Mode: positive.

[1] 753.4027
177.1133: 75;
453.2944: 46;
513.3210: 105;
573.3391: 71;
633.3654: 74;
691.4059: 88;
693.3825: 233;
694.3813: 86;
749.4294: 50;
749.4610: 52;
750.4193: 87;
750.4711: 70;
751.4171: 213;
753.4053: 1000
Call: Neutral losses: C2H4O2 to 693.3825, C6H12O6 to 573.3391. Formula: undetermined. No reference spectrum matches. Retention time: 6.6 min.

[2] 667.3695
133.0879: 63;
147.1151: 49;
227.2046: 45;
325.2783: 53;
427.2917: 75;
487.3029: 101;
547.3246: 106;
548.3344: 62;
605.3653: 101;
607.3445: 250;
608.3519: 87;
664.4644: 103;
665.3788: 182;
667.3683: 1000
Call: Formula: undetermined. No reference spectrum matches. Retention time: 6.6 min.

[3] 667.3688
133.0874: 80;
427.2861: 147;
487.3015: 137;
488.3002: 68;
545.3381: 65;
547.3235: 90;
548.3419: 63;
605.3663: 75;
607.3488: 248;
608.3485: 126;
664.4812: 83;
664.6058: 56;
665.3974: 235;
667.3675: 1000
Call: Neutral losses: C2H4O2 to 607.3488. Formula: undetermined. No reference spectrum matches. Retention time: 6.6 min.

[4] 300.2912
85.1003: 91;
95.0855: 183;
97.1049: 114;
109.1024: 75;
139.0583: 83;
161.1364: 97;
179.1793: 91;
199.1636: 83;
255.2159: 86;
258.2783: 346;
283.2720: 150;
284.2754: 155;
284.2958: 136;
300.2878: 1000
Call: Fragments with one fitting formula: 95.0855 C7H11+. Formula: undetermined. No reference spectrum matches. Retention time: 6.7 min.

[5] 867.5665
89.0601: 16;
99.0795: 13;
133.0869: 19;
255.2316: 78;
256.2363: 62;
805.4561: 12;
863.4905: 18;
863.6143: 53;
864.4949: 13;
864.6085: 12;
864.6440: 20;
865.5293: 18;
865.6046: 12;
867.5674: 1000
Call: Ion formula probably C42H84NaO16+. Another ion of the same compound would help confirm this. Retention time: 6.7 min.

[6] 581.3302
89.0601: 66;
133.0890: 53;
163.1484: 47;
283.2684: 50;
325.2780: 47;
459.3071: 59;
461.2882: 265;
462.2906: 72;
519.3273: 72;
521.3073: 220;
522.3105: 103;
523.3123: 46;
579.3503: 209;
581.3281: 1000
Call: Fragments with one fitting formula: 163.1484 C12H19+, 89.0601 C4H9O2+. Often a marker: 89.0601 (polyethylene glycol unit); isomers are possible. Formula: undetermined. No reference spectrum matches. Retention time: 6.6 min.

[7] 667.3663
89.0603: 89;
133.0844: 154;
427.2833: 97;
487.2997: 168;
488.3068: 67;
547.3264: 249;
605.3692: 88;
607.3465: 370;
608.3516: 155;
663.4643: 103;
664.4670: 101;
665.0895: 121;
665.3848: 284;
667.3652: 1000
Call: Neutral losses: C2H4O2 to 607.3465. Fragments with one fitting formula: 89.0603 C4H9O2+. Often a marker: 89.0603 (polyethylene glycol unit); isomers are possible. Formula: undetermined. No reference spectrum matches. Retention time: 6.7 min.

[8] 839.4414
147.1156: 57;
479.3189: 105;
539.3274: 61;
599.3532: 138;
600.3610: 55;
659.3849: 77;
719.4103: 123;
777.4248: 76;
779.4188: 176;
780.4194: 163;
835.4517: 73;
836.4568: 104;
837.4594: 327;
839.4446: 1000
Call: Ion formula probably C41H68NaO16+. This scan alone may not settle the call. Retention time: 6.7 min.

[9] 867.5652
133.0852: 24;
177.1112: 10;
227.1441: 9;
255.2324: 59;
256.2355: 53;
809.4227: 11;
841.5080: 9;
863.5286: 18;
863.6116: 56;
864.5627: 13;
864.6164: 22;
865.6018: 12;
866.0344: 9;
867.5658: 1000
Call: Ion formula probably C42H84NaO16+. Another ion of the same compound would help confirm this. Retention time: 6.7 min.

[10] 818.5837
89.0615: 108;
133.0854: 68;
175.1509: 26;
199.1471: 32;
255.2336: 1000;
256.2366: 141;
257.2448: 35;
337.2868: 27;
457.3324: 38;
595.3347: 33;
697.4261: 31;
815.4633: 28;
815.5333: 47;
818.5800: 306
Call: [M+NH4]+ of C40H80O15; a weak lead is CCCCCCCCCCCCCC(=O)OCCOCCOCCOCCOCCOCCOCCOCCOCCOCCOCCOCCOCCO or something close to it. This scan alone may not settle the call. Retention time: 6.7 min.
Structure candidates for C40H80O15 [M+NH4]+, most likely first: CCCCCCCCCCCCCC(=O)OCCOCCOCCOCCOCCOCCOCCOCCOCCOCCOCCOCCOCCO 0.63; not listed 0.37
Annotated peaks: 133.0854 = C6H13O3+; 255.2336 = C16H31O2+; 818.5800 = precursor

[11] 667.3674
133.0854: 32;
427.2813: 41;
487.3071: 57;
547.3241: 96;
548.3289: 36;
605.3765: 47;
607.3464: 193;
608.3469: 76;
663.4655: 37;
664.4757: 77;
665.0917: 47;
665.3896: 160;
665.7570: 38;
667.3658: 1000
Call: Neutral losses: C2H4O2 to 607.3464, C6H12O6 to 487.3071. Formula: undetermined. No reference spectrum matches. Retention time: 6.7 min.

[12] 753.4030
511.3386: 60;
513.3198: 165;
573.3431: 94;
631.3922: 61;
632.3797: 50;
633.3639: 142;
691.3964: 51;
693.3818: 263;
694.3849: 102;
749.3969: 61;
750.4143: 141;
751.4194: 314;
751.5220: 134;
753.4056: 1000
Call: Neutral losses: C2H4O2 to 693.3818, C6H12O6 to 573.3431. Formula: undetermined. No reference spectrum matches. Retention time: 6.6 min.

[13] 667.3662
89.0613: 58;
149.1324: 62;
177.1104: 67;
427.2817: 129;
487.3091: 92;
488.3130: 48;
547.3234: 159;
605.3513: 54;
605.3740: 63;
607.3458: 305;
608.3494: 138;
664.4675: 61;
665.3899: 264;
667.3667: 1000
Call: Neutral losses: C2H4O2 to 607.3458. Fragments with one fitting formula: 149.1324 C11H17+. Formula: undetermined. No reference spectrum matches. Retention time: 6.7 min.

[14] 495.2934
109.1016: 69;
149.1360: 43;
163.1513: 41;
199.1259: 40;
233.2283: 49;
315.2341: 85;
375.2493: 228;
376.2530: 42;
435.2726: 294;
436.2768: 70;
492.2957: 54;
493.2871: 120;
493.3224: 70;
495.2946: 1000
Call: Ion formula probably C25H44NaO8+. This scan alone may not settle the call. Retention time: 6.6 min.
Annotated peaks: 109.1016 = C8H13+; 233.2283 = C17H29+; 375.2493 = C21H36NaO4+; 435.2726 = C23H40NaO6+ (C2H4O2 lost); 495.2946 = precursor

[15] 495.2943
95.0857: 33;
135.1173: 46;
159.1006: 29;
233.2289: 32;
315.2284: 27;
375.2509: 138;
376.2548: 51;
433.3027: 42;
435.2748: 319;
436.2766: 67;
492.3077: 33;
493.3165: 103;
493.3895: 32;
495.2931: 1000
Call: Ion formula probably C26H40N4NaO4+. Retention time: 6.6 min.
Annotated peaks: 95.0857 = C7H11+; 135.1173 = C10H15+; 435.2748 = C24H36N4NaO2+ (C2H4O2 lost); 495.2931 = precursor

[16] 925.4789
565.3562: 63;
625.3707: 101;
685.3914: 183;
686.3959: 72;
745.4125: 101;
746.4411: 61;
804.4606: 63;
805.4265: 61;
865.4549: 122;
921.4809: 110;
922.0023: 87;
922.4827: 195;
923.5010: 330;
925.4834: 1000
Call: Ion formula probably C45H74NaO18+. This scan alone may not settle the call. Retention time: 6.7 min.

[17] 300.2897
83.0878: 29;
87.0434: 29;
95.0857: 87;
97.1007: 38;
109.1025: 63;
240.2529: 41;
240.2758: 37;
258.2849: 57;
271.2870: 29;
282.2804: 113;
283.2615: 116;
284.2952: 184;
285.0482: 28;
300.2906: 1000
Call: Ion formula C18H38NO2+; adduct and structure open. Retention time: 6.7 min.

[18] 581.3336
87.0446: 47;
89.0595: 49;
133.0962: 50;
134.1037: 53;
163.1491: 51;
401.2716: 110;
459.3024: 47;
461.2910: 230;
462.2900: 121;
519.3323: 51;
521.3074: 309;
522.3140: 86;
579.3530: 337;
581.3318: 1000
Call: Ion formula probably C31H49O10+. This scan alone may not settle the call. Retention time: 6.6 min.

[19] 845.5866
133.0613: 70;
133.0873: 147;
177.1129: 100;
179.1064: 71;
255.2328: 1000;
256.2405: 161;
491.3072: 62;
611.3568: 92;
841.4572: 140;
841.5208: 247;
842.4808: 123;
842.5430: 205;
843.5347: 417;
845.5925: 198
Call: [M+H]+ of C42H84O16; a weak lead is CCCCCCCCCCCCCC(=O)OCCOCCOCCOCCOCCOCCOCCOCCOCCOCCOCCOCCOCCOCCO or something close to it. This scan alone may not settle the call. Retention time: 6.7 min.
Structure candidates for C42H84O16 [M+H]+, most likely first: CCCCCCCCCCCCCC(=O)OCCOCCOCCOCCOCCOCCOCCOCCOCCOCCOCCOCCOCCOCCO 0.56; not listed 0.44
Annotated peaks: 133.0873 = C6H13O3+; 177.1129 = C8H17O4+; 179.1064 = C11H15O2+; 255.2328 = C16H31O2+; 845.5925 = precursor

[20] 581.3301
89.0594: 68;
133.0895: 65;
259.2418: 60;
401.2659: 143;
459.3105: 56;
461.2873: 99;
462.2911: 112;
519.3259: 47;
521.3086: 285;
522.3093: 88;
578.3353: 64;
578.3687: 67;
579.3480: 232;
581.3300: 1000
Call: Ion formula probably C31H49O10+. This scan alone may not settle the call. Retention time: 6.6 min.

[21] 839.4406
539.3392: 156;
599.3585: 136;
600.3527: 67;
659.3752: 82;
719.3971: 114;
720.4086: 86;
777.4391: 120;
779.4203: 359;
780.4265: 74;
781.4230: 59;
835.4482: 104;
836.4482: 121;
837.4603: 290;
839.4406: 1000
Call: Ion formula probably C41H68NaO16+. This scan alone may not settle the call. Retention time: 6.7 min.
Annotated peaks: 539.3392 = C31H48NaO6+; 599.3585 = C33H52NaO8+; 659.3752 = C35H56NaO10+; 719.3971 = C37H60NaO12+; 777.4391 = C40H66NaO13+ (CH2O3 lost); 779.4203 = C39H64NaO14+ (C2H4O2 lost); 839.4406 = precursor

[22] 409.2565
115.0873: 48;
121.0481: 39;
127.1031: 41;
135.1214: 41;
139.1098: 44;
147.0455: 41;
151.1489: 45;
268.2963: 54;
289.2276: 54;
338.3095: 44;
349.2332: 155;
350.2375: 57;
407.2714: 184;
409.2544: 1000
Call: Ion formula probably C21H38NaO6+. This scan alone may not settle the call. Retention time: 6.7 min.

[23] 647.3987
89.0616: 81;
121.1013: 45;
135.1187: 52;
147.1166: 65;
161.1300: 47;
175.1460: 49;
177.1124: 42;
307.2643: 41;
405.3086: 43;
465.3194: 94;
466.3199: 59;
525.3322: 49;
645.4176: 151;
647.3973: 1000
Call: Fragments with one fitting formula: 147.1166 C11H15+, 121.1013 C9H13+. Formula: undetermined. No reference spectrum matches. Retention time: 6.6 min.

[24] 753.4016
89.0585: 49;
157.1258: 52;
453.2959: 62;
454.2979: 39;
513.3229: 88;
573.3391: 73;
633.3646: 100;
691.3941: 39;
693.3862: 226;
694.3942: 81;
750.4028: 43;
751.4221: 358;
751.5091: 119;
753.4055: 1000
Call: Neutral losses: C6H12O6 to 573.3391. Formula: undetermined. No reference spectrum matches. Retention time: 6.7 min.

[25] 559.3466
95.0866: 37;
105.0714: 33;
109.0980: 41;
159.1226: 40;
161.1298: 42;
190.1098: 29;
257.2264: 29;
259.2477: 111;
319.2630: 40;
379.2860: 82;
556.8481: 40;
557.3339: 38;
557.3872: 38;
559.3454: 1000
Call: Ion formula probably C27H52NaO10+. Another ion of the same compound would help confirm this. Retention time: 6.7 min.

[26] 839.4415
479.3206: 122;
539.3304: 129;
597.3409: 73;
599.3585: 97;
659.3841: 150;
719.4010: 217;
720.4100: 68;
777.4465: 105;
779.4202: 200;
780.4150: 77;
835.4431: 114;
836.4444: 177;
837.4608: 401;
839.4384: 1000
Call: Ion formula probably C41H68NaO16+. This scan alone may not settle the call. Retention time: 6.7 min.
Annotated peaks: 479.3206 = C24H47O9+; 597.3409 = C33H50NaO8+; 599.3585 = C33H52NaO8+; 659.3841 = C30H59O15+; 777.4465 = C40H66NaO13+ (CH2O3 lost); 779.4202 = C39H64NaO14+ (C2H4O2 lost); 839.4384 = precursor

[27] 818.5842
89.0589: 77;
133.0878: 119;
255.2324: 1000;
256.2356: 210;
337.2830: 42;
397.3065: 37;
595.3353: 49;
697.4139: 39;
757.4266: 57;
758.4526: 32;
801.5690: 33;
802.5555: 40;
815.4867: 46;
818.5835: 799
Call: [M+NH4]+ of C40H80O15; a weak lead is CCCCCCCCCCCCCC(=O)OCCOCCOCCOCCOCCOCCOCCOCCOCCOCCOCCOCCOCCO or something close to it. This scan alone may not settle the call. Retention time: 6.8 min.
Structure candidates for C40H80O15 [M+NH4]+, most likely first: CCCCCCCCCCCCCC(=O)OCCOCCOCCOCCOCCOCCOCCOCCOCCOCCOCCOCCOCCO 0.64; not listed 0.36
Annotated peaks: 255.2324 = C16H31O2+; 802.5555 = C39H80NO15+ (CH4 lost); 818.5835 = precursor

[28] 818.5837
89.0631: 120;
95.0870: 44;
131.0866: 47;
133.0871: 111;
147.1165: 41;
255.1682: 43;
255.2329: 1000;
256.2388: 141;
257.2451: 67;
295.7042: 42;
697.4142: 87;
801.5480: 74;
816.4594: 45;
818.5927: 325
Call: [M+NH4]+ of C40H80O15; a weak lead is CCCCCCCCCCCCCC(=O)OCCOCCOCCOCCOCCOCCOCCOCCOCCOCCOCCOCCOCCO or something close to it. This scan alone may not settle the call. Retention time: 6.8 min.
Structure candidates for C40H80O15 [M+NH4]+, most likely first: CCCCCCCCCCCCCC(=O)OCCOCCOCCOCCOCCOCCOCCOCCOCCOCCOCCOCCOCCO 0.64; not listed 0.36
Annotated peaks: 131.0866 = C10H11+; 133.0871 = C6H13O3+; 147.1165 = C11H15+; 255.2329 = C16H31O2+; 818.5927 = precursor

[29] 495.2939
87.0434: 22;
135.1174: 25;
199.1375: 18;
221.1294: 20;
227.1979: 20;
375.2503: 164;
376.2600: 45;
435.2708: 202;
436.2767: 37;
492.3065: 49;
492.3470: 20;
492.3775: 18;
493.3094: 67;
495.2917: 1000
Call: Ion formula C25H44NaO8+; adduct and structure open. This scan alone may not settle the call. Retention time: 6.6 min.
Annotated peaks: 87.0434 = C4H7O2+; 135.1174 = C10H15+; 375.2503 = C21H36NaO4+; 435.2708 = C23H40NaO6+ (C2H4O2 lost); 495.2917 = precursor

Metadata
Species: Homo sapiens
Instrument: maXis impact HD
This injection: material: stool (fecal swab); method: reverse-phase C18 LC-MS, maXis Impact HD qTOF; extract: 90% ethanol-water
Dataset: American Gut Phase 1 - Metabolomics
